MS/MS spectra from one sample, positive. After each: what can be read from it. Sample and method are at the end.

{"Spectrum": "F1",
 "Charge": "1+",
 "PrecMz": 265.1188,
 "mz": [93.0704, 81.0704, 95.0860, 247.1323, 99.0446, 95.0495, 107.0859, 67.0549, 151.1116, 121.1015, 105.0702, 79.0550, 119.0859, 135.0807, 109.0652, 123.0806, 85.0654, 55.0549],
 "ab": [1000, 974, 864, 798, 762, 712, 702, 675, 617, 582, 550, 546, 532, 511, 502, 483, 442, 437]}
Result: Ion formula C13H17N2O4+; adduct and structure open. A better scan would help confirm this. Elutes at 6.9 min.
Peaks: m/z 151.1116 C10H15O+; m/z 135.0807 C9H11O+; m/z 123.0806 C8H11O+; m/z 119.0859 C9H11+; m/z 109.0652 C7H9O+; m/z 107.0859 C8H11+; m/z 105.0702 C8H9+; m/z 99.0446 C5H7O2+; m/z 95.0860 C7H11+; m/z 95.0495 C6H7O+; m/z 93.0704 C7H9+; m/z 85.0654 C5H9O+; m/z 81.0704 C6H9+; m/z 79.0550 C6H7+; m/z 67.0549 C5H7+; m/z 55.0549 C4H7+

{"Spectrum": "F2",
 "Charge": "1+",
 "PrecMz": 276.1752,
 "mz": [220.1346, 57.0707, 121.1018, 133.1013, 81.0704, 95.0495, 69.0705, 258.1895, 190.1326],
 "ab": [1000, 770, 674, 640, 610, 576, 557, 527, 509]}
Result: Tentative composition C20H22N+. A better scan would help confirm this. Elutes at 6.9 min.
Peaks: m/z 133.1013 C10H13+; m/z 81.0704 C6H9+; m/z 69.0705 C5H9+; m/z 57.0707 C4H9+

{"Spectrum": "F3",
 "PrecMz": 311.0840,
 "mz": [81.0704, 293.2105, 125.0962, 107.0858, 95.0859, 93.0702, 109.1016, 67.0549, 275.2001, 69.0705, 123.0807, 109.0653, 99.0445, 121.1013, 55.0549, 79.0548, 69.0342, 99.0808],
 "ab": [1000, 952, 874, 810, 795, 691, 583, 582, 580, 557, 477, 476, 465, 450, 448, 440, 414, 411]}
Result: By mass alone: 109.1016 C8H13+, 107.0858 C8H11+, 95.0859 C7H11+, 93.0702 C7H9+, 81.0704 C6H9+, 79.0548 C6H7+, 69.0705 C5H9+, 69.0342 C4H5O+, 67.0549 C5H7+, 55.0549 C4H7+. Elutes at 6.9 min.

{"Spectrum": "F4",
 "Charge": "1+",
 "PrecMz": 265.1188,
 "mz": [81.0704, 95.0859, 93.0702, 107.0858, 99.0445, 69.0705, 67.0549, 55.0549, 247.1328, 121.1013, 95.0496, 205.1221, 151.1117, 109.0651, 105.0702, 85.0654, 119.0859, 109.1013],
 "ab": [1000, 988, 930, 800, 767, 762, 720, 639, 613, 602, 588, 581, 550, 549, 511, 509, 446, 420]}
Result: Ion formula C13H17N2O4+; adduct and structure open. A better scan would help confirm this. Elutes at 6.9 min.
Peaks: m/z 151.1117 C10H15O+; m/z 119.0859 C9H11+; m/z 109.1013 C8H13+; m/z 109.0651 C7H9O+; m/z 107.0858 C8H11+; m/z 105.0702 C8H9+; m/z 99.0445 C5H7O2+; m/z 95.0859 C7H11+; m/z 95.0496 C6H7O+; m/z 93.0702 C7H9+; m/z 85.0654 C5H9O+; m/z 81.0704 C6H9+; m/z 69.0705 C5H9+; m/z 67.0549 C5H7+; m/z 55.0549 C4H7+

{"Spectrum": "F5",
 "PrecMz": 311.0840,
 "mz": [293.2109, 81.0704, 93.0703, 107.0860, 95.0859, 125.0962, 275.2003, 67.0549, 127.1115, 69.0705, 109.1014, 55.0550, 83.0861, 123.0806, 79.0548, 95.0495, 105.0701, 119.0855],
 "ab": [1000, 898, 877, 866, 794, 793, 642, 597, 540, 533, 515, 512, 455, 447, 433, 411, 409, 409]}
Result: By mass alone: 119.0855 C9H11+, 109.1014 C8H13+, 107.0860 C8H11+, 105.0701 C8H9+, 95.0859 C7H11+, 93.0703 C7H9+, 83.0861 C6H11+, 81.0704 C6H9+, 79.0548 C6H7+, 69.0705 C5H9+, 67.0549 C5H7+, 55.0550 C4H7+. Elutes at 6.9 min.

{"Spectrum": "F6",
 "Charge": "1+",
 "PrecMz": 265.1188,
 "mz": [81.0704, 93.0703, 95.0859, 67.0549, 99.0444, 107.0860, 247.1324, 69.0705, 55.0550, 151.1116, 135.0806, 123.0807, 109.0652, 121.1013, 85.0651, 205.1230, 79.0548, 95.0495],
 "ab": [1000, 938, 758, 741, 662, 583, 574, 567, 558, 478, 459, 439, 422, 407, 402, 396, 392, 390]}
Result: Ion formula C13H17N2O4+; adduct and structure open. A better scan would help confirm this. Elutes at 6.9 min.
Peaks: m/z 151.1116 C10H15O+; m/z 135.0806 C9H11O+; m/z 123.0807 C8H11O+; m/z 109.0652 C7H9O+; m/z 107.0860 C8H11+; m/z 99.0444 C5H7O2+; m/z 95.0859 C7H11+; m/z 95.0495 C6H7O+; m/z 93.0703 C7H9+; m/z 85.0651 C5H9O+; m/z 81.0704 C6H9+; m/z 79.0548 C6H7+; m/z 69.0705 C5H9+; m/z 67.0549 C5H7+; m/z 55.0550 C4H7+

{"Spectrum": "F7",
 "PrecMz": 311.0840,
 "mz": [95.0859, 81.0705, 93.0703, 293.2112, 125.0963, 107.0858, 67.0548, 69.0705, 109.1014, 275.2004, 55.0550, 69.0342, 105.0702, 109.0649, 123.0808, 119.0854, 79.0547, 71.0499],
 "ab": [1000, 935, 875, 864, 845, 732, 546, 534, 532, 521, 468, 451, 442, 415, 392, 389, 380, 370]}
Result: By mass alone: 119.0854 C9H11+, 109.1014 C8H13+, 107.0858 C8H11+, 105.0702 C8H9+, 95.0859 C7H11+, 93.0703 C7H9+, 81.0705 C6H9+, 79.0547 C6H7+, 71.0499 C4H7O+, 69.0705 C5H9+, 69.0342 C4H5O+, 67.0548 C5H7+, 55.0550 C4H7+. Formula candidates: C18H16O3P+ (89% of fragment height); C19H16ClO2+ (89% of fragment height). Elutes at 6.9 min.

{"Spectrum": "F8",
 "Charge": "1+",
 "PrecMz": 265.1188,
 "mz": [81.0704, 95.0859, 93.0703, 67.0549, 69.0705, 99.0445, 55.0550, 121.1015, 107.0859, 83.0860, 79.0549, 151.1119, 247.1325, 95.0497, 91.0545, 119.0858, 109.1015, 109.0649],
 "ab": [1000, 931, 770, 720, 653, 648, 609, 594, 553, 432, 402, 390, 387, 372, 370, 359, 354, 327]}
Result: Ion formula C13H17N2O4+; adduct and structure open. A better scan would help confirm this. Elutes at 6.9 min.
Peaks: m/z 151.1119 C10H15O+; m/z 119.0858 C9H11+; m/z 109.1015 C8H13+; m/z 109.0649 C7H9O+; m/z 107.0859 C8H11+; m/z 99.0445 C5H7O2+; m/z 95.0859 C7H11+; m/z 95.0497 C6H7O+; m/z 93.0703 C7H9+; m/z 91.0545 C7H7+; m/z 83.0860 C6H11+; m/z 81.0704 C6H9+; m/z 79.0549 C6H7+; m/z 69.0705 C5H9+; m/z 67.0549 C5H7+; m/z 55.0550 C4H7+

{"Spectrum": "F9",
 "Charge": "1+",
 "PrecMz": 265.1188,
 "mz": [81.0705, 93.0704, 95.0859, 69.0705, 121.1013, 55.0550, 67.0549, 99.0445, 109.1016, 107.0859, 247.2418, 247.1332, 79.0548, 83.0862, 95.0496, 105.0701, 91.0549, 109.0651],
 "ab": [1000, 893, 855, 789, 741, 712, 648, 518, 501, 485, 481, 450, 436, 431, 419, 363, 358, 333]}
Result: Ion formula C13H17N2O4+; adduct and structure open. A better scan would help confirm this. Elutes at 6.9 min.
Peaks: m/z 109.1016 C8H13+; m/z 109.0651 C7H9O+; m/z 107.0859 C8H11+; m/z 105.0701 C8H9+; m/z 99.0445 C5H7O2+; m/z 95.0859 C7H11+; m/z 95.0496 C6H7O+; m/z 93.0704 C7H9+; m/z 91.0549 C7H7+; m/z 83.0862 C6H11+; m/z 81.0705 C6H9+; m/z 79.0548 C6H7+; m/z 69.0705 C5H9+; m/z 67.0549 C5H7+; m/z 55.0550 C4H7+

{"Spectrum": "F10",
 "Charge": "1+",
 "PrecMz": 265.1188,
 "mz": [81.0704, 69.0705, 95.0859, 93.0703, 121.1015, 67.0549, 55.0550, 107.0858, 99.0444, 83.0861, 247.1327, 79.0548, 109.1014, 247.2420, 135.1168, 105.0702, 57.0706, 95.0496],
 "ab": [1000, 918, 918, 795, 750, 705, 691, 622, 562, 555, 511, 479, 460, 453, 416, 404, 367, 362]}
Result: Ion formula C13H17N2O4+; adduct and structure open. A better scan would help confirm this. Elutes at 7.0 min.
Peaks: m/z 135.1168 C10H15+; m/z 109.1014 C8H13+; m/z 107.0858 C8H11+; m/z 105.0702 C8H9+; m/z 99.0444 C5H7O2+; m/z 95.0859 C7H11+; m/z 95.0496 C6H7O+; m/z 93.0703 C7H9+; m/z 83.0861 C6H11+; m/z 81.0704 C6H9+; m/z 79.0548 C6H7+; m/z 69.0705 C5H9+; m/z 67.0549 C5H7+; m/z 57.0706 C4H9+; m/z 55.0550 C4H7+

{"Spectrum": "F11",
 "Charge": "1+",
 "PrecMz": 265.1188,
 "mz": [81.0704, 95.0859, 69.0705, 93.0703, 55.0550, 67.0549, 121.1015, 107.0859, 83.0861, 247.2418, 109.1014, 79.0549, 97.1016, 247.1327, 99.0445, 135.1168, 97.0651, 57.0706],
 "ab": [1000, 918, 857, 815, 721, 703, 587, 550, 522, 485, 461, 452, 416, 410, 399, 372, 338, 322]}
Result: Ion formula C13H17N2O4+; adduct and structure open. A better scan would help confirm this. Elutes at 7.0 min.
Peaks: m/z 135.1168 C10H15+; m/z 109.1014 C8H13+; m/z 107.0859 C8H11+; m/z 99.0445 C5H7O2+; m/z 97.1016 C7H13+; m/z 97.0651 C6H9O+; m/z 95.0859 C7H11+; m/z 93.0703 C7H9+; m/z 83.0861 C6H11+; m/z 81.0704 C6H9+; m/z 79.0549 C6H7+; m/z 69.0705 C5H9+; m/z 67.0549 C5H7+; m/z 57.0706 C4H9+; m/z 55.0550 C4H7+

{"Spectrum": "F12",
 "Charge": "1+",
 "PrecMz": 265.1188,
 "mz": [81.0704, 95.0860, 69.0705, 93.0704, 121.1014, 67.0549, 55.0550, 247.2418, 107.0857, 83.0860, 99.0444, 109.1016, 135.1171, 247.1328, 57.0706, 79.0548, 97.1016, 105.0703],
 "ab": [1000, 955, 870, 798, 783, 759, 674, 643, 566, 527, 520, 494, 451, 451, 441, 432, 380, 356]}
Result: Ion formula C13H17N2O4+; adduct and structure open. A better scan would help confirm this. Elutes at 7.0 min.
Peaks: m/z 135.1171 C10H15+; m/z 109.1016 C8H13+; m/z 107.0857 C8H11+; m/z 105.0703 C8H9+; m/z 99.0444 C5H7O2+; m/z 97.1016 C7H13+; m/z 95.0860 C7H11+; m/z 93.0704 C7H9+; m/z 83.0860 C6H11+; m/z 81.0704 C6H9+; m/z 79.0548 C6H7+; m/z 69.0705 C5H9+; m/z 67.0549 C5H7+; m/z 57.0706 C4H9+; m/z 55.0550 C4H7+

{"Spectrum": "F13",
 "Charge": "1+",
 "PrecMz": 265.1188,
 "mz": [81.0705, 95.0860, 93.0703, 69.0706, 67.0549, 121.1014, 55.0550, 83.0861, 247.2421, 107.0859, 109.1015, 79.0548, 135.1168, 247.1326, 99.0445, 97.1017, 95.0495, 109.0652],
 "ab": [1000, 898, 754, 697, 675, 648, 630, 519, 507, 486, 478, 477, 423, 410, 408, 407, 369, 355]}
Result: Ion formula C13H17N2O4+; adduct and structure open. A better scan would help confirm this. Elutes at 7.0 min.
Peaks: m/z 135.1168 C10H15+; m/z 109.1015 C8H13+; m/z 109.0652 C7H9O+; m/z 107.0859 C8H11+; m/z 99.0445 C5H7O2+; m/z 97.1017 C7H13+; m/z 95.0860 C7H11+; m/z 95.0495 C6H7O+; m/z 93.0703 C7H9+; m/z 83.0861 C6H11+; m/z 81.0705 C6H9+; m/z 79.0548 C6H7+; m/z 69.0706 C5H9+; m/z 67.0549 C5H7+; m/z 55.0550 C4H7+

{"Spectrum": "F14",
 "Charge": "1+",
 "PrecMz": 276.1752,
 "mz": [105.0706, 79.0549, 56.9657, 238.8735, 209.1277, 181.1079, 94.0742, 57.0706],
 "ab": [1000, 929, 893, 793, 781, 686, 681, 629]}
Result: Tentative composition C20H22N+. A better scan would help confirm this. Elutes at 7.0 min.

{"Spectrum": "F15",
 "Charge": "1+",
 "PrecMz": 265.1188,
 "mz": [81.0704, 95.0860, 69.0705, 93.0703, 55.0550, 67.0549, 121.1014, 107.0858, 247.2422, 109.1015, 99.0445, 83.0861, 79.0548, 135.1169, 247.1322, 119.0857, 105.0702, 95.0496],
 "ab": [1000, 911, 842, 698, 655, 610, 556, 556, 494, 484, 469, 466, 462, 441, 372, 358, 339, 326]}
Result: Ion formula C13H17N2O4+; adduct and structure open. A better scan would help confirm this. Elutes at 7.0 min.
Peaks: m/z 135.1169 C10H15+; m/z 119.0857 C9H11+; m/z 109.1015 C8H13+; m/z 107.0858 C8H11+; m/z 105.0702 C8H9+; m/z 99.0445 C5H7O2+; m/z 95.0860 C7H11+; m/z 95.0496 C6H7O+; m/z 93.0703 C7H9+; m/z 83.0861 C6H11+; m/z 81.0704 C6H9+; m/z 79.0548 C6H7+; m/z 69.0705 C5H9+; m/z 67.0549 C5H7+; m/z 55.0550 C4H7+

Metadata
Source given for the study: chemicals
Instrument: Q Exactive Plus
Setting: Bench surface
Material: carnitine
Dose: 50 uM
Time: 10080 min
Data set: Swabbing Project Massive Documents data
